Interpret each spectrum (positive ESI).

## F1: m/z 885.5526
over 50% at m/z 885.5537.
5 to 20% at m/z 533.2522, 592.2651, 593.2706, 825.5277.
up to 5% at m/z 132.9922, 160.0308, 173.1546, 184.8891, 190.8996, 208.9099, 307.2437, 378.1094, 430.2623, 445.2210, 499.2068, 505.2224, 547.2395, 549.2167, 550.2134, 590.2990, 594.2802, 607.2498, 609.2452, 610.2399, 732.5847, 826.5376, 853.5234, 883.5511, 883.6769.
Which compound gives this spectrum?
Best ion formula, uncertain: C55H73N4O6+. Confidence 0.69. RT 10.8 min.
Possible structures for C55H72N4O6 [M+H]+ (probability): 0.15 C=CC1=C(C)C2=NC1=CC1=NC(=C(CC)C1=CO)C=c1[nH]c3c(c1C)C(=O)C(C(=O)OC)C=3C1=NC(=C2)C(C)C1CCC(=O)OCC=C(C)CCCC(C)CCCC(C)CCCC(C)C | 0.06 Pheophytin-b, C=Cc1c(C)c2cc3nc(c4c5[nH]c(cc6nc(cc1[nH]2)C(C=O)=C6CC)c(C)c5C(=O)C4C(=O)OC)C(CCC(=O)OCC=C(C)CCCC(C)CCCC(C)CCCC(C)C)C3C | 0.05 CCC1=C(C)c2cc3[nH]c(cc4nc(c5c6[nH]c(cc1n2)c(C)c6C(O)=C5C(=O)OC)C(CCC(=O)OCC=C(C)CCCC(C)CCCC(C)CCCC(C)C)=C4C)c(C)c3C(C)=O | 0.04 C=CC1=C(C)c2cc3[nH]c(c4c5nc(cc6[nH]c(cc1n2)c(C=O)c6CC)C(C)=C5C(=O)C4C(=O)OC)C(CCC(=O)OCC=C(C)CCCC(C)CCCC(C)CCCC(C)C)C3C | 0.70 not listed
Peaks: 430.2623 = C28H34N2O2+• | 505.2224 = C31H29N4O3+ | 549.2167 = C34H31NO6+• | 590.2990 = C37H40N3O4+ | 592.2651 = C35H36N4O5+• | 594.2802 = C35H38N4O5+• | 825.5277 = C53H69N4O4+ | 853.5234 = C54H69N4O5+

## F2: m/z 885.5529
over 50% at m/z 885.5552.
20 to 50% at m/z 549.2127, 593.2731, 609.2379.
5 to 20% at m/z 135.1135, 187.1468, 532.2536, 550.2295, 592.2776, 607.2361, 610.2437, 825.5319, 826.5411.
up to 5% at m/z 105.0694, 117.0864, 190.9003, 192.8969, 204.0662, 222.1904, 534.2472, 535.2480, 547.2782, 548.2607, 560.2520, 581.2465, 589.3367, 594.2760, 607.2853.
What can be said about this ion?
Ion C55H73N4O6+, likely [M+H]+ of C55H72N4O6; structure open. Class: Tetrapyrroles and derivatives. A better scan would help confirm this. Confidence 0.73. RT 10.9 min.
Possible structures for C55H72N4O6 [M+H]+ (probability): 0.16 Pheophytin-b, C=Cc1c(C)c2cc3nc(c4c5[nH]c(cc6nc(cc1[nH]2)C(C=O)=C6CC)c(C)c5C(=O)C4C(=O)OC)C(CCC(=O)OCC=C(C)CCCC(C)CCCC(C)CCCC(C)C)C3C | 0.08 C=CC1=C(C)c2cc3[nH]c(c4c5nc(cc6[nH]c(cc1n2)c(C=O)c6CC)C(C)=C5C(=O)C4C(=O)OC)C(CCC(=O)OCC=C(C)CCCC(C)CCCC(C)CCCC(C)C)C3C | 0.03 CCC1=C(C)c2cc3[nH]c(cc4nc(c5c6[nH]c(cc1n2)c(C)c6C(O)=C5C(=O)OC)C(CCC(=O)OCC=C(C)CCCC(C)CCCC(C)CCCC(C)C)=C4C)c(C)c3C(C)=O | 0.03 CCC1=C(C)c2cc3[nH]c(cc4nc(c5c6[nH]c(cc1n2)c(C)c6C(=O)C=5C(=O)OC)C(CCC(=O)OCC=C(C)CCCC(C)CCCC(C)CCCC(C)C)=C4C)c(C)c3=C(C)O | 0.03 C=CC1=C(CO)c2cc3[nH]c(cc4nc(c5c6[nH]c(cc1n2)c(C)c6C(O)=C5C(=O)OC)C(CCC(=O)OCC=C(C)CCCC(C)CCCC(C)CCCC(C)C)C4C)c(C)c3C=C | 0.67 not listed
Peaks: 105.0694 = C8H9+ | 135.1135 = C5H15N2O2+ | 204.0662 = C11H10NO3+ | 532.2536 = C31H36N2O6+• | 534.2472 = C29H34N4O6+• | 535.2480 = C35H35O5+ | 547.2782 = C32H39N2O6+ | 549.2127 = C32H29N4O5+ | 560.2520 = C35H34N3O4+ | 589.3367 = C34H45N4O5+ | 592.2776 = C36H38N3O5+ | 593.2731 = C35H37N4O5+ | 825.5319 = C53H69N4O4+ | 885.5552 = precursor

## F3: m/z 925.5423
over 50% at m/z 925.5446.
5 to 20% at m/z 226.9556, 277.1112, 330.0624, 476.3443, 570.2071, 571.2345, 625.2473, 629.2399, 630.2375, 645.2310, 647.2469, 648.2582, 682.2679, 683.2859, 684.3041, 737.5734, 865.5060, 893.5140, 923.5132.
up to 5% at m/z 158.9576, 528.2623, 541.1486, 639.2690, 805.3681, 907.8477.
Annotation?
Ion C55H74N4NaO7+, likely [M+Na]+ of C55H74N4O7; structure open. Class: Tetrapyrroles and derivatives. Another ion of the same compound would help confirm this. Confidence 0.76. RT 11.1 min.
Peaks: 277.1112 = C7H18N4NaO6+ | 476.3443 = C25H47N3NaO4+ | 541.1486 = C30H22N4NaO5+ | 570.2071 = C29H31N4NaO7+• | 571.2345 = C35H31N4O4+ | 629.2399 = C37H36NNaO7+• | 639.2690 = C40H40NaO6+ | 645.2310 = C35H34N4NaO7+ | 683.2859 = C39H40N4NaO6+ | 684.3041 = C40H43N3NaO6+ | 893.5140 = C54H70N4NaO6+ | 925.5446 = precursor

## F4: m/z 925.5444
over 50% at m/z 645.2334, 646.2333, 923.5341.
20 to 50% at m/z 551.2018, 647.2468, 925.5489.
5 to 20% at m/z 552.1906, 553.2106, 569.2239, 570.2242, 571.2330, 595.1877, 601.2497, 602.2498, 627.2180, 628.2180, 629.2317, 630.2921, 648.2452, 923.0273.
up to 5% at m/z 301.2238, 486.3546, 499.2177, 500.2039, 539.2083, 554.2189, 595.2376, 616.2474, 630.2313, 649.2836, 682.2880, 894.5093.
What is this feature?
Ion C55H74N4NaO7+, likely [M+Na]+ of C55H74N4O7; structure open. Class: Tetrapyrroles and derivatives. Another ion of the same compound would help confirm this. Confidence 0.75. RT 11.1 min.
Peaks: 551.2018 = C32H32NaO7+ | 552.1906 = C33H27N3NaO4+ | 569.2239 = C31H34N2NaO7+ | 602.2498 = C36H37NNaO6+ | 627.2180 = C35H32N4NaO6+ | 628.2180 = C36H33N2NaO7+• | 630.2921 = C37H41N3NaO5+ | 645.2334 = C35H34N4NaO7+ | 925.5489 = precursor

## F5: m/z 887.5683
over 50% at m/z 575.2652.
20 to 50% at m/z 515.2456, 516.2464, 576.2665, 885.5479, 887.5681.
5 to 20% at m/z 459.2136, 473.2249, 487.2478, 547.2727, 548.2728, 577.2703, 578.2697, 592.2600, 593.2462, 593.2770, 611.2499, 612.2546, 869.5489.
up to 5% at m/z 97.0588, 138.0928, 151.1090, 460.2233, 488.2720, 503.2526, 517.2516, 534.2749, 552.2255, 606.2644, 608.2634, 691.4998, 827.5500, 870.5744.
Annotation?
Best ion formula, uncertain: C55H75N4O6+. Class: Tetrapyrroles and derivatives. A better scan would help confirm this. Confidence 0.75. RT 11.1 min.
Possible structures for C55H74N4O6 [M+H]+ (probability): 0.05 Bacteriochlorophyll B, CC=C1c2cc3[nH]c4c(c3C)C(=O)C(C(=O)OC)c4c3nc(cc4[nH]c(cc(n2)C1C)c(C(C)=O)c4C)C(C)C3CCC(=O)OCC=C(C)CCCC(C)CCCC(C)CCCC(C)C | 0.05 C=Cc1c(C)c2cc3nc(c4c5[nH]c(cc6nc(cc1[nH]2)C(=CO)C6CC)c(C)c5C(=O)C4C(=O)OC)C(CCC(=O)OCC=C(C)CCCC(C)CCCC(C)CCCC(C)C)C3C | 0.03 C=Cc1c(=CO)c2cc3nc(c4c5nc(cc6[nH]c(cc1[nH]2)c(C)c6CC)=C(C)C5=C(O)C4C(=O)OC)C(CCC(=O)OCC=C(C)CCCC(C)CCCC(C)CCCC(C)C)C3C | 0.03 C=Cc1c(C)c2cc3nc(c4c5[nH]c(cc6nc(cc1[nH]2)C(CO)=C6CC)c(C)c5C(O)=C4C(=O)OC)C(CCC(=O)OCC=C(C)CCCC(C)CCCC(C)CCCC(C)C)C3C | 0.84 not listed
Peaks: 460.2233 = C27H30N3O4+ | 473.2249 = C37H29+ | 503.2526 = C30H35N2O5+ | 515.2456 = C33H31N4O2+ | 516.2464 = C30H34N3O5+ | 547.2727 = C34H35N4O3+ | 548.2728 = C31H38N3O6+ | 575.2652 = C35H35N4O4+ | 593.2770 = C35H37N4O5+ | 887.5681 = precursor

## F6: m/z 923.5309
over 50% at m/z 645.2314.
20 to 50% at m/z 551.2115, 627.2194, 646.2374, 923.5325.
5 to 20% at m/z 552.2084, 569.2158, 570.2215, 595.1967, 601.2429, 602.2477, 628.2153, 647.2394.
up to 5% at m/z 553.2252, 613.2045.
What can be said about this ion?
Best ion formula, uncertain: C55H72N4NaO7+. A better scan would help confirm this. Confidence 0.69. RT 11.2 min.
Peaks: 552.2084 = C30H31N3NaO6+ | 553.2252 = C35H29N4O3+ | 595.1967 = C34H28N4NaO5+ | 602.2477 = C36H37NNaO6+ | 613.2045 = C34H30N4NaO6+ | 627.2194 = C35H32N4NaO6+ | 923.5325 = precursor

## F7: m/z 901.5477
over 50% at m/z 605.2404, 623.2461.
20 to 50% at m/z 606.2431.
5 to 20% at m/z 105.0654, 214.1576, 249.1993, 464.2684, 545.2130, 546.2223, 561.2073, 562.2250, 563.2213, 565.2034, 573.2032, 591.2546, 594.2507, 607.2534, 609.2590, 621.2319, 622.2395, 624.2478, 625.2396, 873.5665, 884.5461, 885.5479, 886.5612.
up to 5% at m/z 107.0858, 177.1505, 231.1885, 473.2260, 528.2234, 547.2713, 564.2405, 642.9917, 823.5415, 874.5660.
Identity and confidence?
Ion C55H73N4O7+, likely [M+H]+ of C55H72N4O7; structure open. Class: Tetrapyrroles and derivatives. A better scan would help confirm this. Confidence 0.83. RT 11.2 min.
Possible structures for C55H72N4O7 [M+H]+ (probability): 0.20 C=Cc1c(C)c2cc3nc(c4c5[nH]c(cc6nc(cc1[nH]2)C(C=O)=C6CC)c(C)c5C(=O)C4(O)C(=O)OC)C(CCC(=O)OCC=C(C)CCCC(C)CCCC(C)CCCC(C)C)C3C | 0.80 not listed
Peaks: 105.0654 = C3H9N2O2+ | 107.0858 = C8H11+ | 464.2684 = C31H34N3O+ | 545.2130 = C30H31N3O7+• | 546.2223 = C30H32N3O7+ | 564.2405 = C35H34NO6+ | 573.2032 = C35H29N2O6+ | 594.2507 = C36H36NO7+ | 605.2404 = C35H33N4O6+ | 607.2534 = C35H35N4O6+ | 609.2590 = C36H37N2O7+ | 621.2319 = C35H33N4O7+ | 622.2395 = C35H34N4O7+•

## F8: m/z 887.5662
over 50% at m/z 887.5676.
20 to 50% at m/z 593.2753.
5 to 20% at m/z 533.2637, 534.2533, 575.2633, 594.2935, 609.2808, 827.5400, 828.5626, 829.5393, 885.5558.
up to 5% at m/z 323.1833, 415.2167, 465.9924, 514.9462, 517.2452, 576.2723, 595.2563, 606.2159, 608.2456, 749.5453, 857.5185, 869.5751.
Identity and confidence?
Best ion formula, uncertain: C55H75N4O6+. Class: Tetrapyrroles and derivatives. Confidence 0.51. RT 11.3 min.
Peaks: 323.1833 = C16H25N3O4+• | 415.2167 = C30H27N2+ | 517.2452 = C29H33N4O5+ | 533.2637 = C31H37N2O6+ | 534.2533 = C34H34N2O4+• | 575.2633 = C35H35N4O4+ | 576.2723 = C37H38NO5+ | 593.2753 = C35H37N4O5+ | 594.2935 = C36H40N3O5+ | 595.2563 = C34H35N4O6+ | 609.2808 = C36H39N3O6+• | 828.5626 = C54H74N3O4+ | 857.5185 = C53H69N4O6+ | 887.5676 = precursor

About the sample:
Species: Atta texana
Instrument: maXis
Study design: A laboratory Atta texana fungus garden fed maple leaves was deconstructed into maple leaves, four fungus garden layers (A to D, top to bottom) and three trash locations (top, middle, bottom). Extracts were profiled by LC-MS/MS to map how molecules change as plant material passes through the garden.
Sample: setting: fungus garden layer C; extract: dichloromethane-methanol (2:1); method: C18 reversed phase LC, maXis Q-TOF, ESI positive; material: fungus garden
Data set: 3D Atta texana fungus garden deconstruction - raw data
Keywords: Atta texana, Fungus-growing Atta texana
